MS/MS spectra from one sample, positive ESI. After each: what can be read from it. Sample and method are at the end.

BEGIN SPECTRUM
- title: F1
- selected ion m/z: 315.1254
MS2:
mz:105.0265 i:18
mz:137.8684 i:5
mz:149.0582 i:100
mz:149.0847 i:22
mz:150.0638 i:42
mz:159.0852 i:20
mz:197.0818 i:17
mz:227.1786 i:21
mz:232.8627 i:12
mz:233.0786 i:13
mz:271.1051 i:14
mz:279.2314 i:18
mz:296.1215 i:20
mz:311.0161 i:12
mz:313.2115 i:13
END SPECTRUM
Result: Best ion formula, uncertain: C18H19O5+. This scan alone may not settle the call. Much of the strong signal is not assigned to this ion. tR 124 s.

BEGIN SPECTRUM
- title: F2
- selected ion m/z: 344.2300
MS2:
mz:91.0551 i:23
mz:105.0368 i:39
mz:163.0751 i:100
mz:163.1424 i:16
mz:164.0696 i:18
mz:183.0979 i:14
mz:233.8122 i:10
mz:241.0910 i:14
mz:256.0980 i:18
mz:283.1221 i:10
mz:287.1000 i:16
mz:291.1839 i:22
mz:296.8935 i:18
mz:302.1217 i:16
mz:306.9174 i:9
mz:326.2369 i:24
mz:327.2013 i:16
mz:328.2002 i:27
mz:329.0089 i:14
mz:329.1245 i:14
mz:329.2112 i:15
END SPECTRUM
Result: Best ion formula, uncertain: C14H34NO8+. This scan alone may not settle the call. Much of the strong signal is not assigned to this ion. tR 141 s.

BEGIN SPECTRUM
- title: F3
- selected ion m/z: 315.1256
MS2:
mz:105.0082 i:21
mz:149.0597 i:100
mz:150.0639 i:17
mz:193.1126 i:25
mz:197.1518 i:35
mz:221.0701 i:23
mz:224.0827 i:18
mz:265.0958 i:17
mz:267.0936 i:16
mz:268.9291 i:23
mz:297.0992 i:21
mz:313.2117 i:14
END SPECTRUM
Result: Best ion formula, uncertain: C18H19O5+. This scan alone may not settle the call. Much of the strong signal is not assigned to this ion. tR 195 s.

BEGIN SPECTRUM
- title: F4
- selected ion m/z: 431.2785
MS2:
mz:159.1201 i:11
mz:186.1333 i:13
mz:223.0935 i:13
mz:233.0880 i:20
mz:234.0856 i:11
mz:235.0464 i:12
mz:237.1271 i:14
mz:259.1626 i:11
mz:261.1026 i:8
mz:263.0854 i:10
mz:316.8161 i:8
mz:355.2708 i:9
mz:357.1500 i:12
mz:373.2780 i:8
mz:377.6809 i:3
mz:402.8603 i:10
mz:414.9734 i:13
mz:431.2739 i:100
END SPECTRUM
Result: Ion formula C24H40NaO5+; adduct and structure open. This ion alone may not settle the call. tR 266 s.

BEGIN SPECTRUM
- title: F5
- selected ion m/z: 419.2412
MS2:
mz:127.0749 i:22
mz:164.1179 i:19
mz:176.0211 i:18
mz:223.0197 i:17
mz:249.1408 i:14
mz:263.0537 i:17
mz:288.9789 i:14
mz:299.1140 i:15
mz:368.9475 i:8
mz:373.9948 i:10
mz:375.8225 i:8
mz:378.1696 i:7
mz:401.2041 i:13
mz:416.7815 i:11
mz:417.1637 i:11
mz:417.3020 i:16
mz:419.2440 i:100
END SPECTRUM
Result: Ion formula C22H36NaO6+; adduct and structure open. This ion alone may not settle the call. tR 298 s.

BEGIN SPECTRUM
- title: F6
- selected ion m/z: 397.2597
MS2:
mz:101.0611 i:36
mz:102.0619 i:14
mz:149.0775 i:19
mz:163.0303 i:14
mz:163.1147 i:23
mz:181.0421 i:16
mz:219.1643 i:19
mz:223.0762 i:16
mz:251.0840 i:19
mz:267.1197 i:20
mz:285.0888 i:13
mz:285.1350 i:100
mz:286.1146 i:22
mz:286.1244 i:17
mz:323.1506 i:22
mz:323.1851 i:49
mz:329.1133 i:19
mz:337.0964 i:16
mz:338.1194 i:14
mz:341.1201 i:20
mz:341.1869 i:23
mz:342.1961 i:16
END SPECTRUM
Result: Best ion formula, uncertain: C22H37O6+. This scan alone may not settle the call. Much of the strong signal is not assigned to this ion. tR 298 s.

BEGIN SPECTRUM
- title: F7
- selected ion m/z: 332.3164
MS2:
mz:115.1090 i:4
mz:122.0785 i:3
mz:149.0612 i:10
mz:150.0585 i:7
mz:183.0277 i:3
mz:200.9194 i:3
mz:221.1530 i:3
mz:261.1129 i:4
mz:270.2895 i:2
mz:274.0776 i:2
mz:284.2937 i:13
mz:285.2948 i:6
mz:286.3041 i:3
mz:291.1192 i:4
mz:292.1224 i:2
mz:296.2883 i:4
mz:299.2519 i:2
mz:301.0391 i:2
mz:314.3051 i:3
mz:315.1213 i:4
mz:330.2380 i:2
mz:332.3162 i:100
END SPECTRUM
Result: Best ion formula, uncertain: C19H42NO3+. tR 336 s.

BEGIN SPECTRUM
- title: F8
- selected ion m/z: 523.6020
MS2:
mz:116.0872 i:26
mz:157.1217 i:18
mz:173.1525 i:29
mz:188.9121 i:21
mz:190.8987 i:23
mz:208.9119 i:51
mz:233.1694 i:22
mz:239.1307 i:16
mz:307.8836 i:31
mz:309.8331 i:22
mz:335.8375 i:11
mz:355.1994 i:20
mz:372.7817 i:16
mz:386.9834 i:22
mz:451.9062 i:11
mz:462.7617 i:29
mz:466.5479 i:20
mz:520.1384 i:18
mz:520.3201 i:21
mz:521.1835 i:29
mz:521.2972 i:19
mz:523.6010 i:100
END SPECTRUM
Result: Best ion formula, uncertain: C36H76N+. What was isolated is the M+1 isotope of that ion. tR 529 s.

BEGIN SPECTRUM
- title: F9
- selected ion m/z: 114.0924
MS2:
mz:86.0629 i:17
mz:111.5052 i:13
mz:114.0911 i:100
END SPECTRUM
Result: Ion formula C6H12NO+; adduct and structure open. This scan alone may not settle the call. tR 538 s.

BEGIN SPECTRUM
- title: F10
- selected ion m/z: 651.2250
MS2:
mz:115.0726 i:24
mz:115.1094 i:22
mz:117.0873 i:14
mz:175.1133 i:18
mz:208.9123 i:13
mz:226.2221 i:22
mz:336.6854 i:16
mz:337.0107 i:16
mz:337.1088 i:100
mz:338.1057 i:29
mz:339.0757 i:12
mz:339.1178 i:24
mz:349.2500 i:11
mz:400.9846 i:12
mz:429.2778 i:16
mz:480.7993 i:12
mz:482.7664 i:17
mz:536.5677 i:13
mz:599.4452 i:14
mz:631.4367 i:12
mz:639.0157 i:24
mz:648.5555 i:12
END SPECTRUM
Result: No formula scored well. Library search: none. tR 557 s.

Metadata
Organism: Homo sapiens
MS platform: maXis
Study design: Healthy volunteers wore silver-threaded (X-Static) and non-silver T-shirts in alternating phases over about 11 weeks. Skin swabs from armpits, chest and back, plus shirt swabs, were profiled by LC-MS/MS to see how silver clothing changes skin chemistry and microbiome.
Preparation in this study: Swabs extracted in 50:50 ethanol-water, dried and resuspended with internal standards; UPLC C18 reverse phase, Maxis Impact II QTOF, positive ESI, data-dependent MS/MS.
Clinical group: healthy
Method: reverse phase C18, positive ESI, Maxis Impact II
Material: skin swab, lower back
Time: Week 11
Study: Lululemon clothes study
Keywords: clothes, beauty
